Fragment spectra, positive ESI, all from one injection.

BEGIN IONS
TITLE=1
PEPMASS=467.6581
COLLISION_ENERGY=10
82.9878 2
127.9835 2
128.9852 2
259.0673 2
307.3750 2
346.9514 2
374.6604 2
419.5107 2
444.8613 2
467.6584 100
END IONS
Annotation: Likely inorganic or metal-containing ion. (p = 0.65).

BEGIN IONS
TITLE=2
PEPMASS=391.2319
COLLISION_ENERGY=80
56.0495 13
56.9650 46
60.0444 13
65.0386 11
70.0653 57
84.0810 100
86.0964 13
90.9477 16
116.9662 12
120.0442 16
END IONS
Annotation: The ion is C18H32N4NaO4+. This scan alone may not settle the call. (p = 0.94).
Fragment ions: 120.0442 C7H6NO+; 86.0964 C5H12N+; 84.0810 C5H10N+; 70.0653 C4H8N+; 65.0386 C5H5+; 60.0444 C2H6NO+; 56.0495 C3H6N+

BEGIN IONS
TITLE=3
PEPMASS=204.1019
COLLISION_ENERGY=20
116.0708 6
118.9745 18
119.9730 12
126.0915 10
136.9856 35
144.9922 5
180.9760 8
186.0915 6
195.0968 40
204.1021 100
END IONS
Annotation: Precursor loses H2O to 186.0915. By mass alone: 126.0915 C7H12NO+. No confident formula. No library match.

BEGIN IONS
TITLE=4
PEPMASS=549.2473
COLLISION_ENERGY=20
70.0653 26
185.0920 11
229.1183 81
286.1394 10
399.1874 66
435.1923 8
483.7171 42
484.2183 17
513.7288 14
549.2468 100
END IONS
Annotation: By mass alone: 70.0653 C4H8N+. Commonly read as 70.0653 (proline immonium), though other structures fit. No confident formula. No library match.

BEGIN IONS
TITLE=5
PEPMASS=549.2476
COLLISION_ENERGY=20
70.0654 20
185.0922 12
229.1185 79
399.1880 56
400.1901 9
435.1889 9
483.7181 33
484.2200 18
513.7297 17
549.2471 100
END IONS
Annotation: By mass alone: 70.0654 C4H8N+. Commonly read as 70.0654 (proline immonium), though other structures fit. No confident formula. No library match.

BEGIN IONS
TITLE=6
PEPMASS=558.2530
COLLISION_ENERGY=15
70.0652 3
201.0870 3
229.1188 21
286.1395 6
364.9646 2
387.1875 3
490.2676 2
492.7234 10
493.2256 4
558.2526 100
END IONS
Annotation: C22H36N7O10+; most likely C22H35N7O10 as [M+H]+. No structure assigned. This scan alone may not settle the call. (p = 0.73).
Fragment ions: 558.2526 precursor; 493.2256 C18H33N6O10+ (C4H3N lost); 387.1875 C16H27N4O7+ (C6H9N3O3 lost); 286.1395 C12H20N3O5+; 229.1188 C10H17N2O4+; 201.0870 C8H13N2O4+; 70.0652 C4H8N+

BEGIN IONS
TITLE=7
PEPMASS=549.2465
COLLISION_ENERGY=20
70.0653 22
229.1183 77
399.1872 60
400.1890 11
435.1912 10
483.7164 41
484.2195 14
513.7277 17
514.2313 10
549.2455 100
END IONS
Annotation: By mass alone: 70.0653 C4H8N+. Commonly read as 70.0653 (proline immonium), though other structures fit. No confident formula. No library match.

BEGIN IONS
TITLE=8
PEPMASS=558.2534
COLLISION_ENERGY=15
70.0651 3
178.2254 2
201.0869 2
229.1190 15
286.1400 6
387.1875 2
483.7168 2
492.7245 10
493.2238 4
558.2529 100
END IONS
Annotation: Best ion formula, uncertain: C22H36N7O10+. (p = 0.69).
Fragment ions: 558.2529 precursor; 387.1875 C16H27N4O7+ (C6H9N3O3 lost); 286.1400 C12H20N3O5+; 201.0869 C8H13N2O4+; 70.0651 C4H8N+

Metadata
Source given for the study: Homo sapiens
Title: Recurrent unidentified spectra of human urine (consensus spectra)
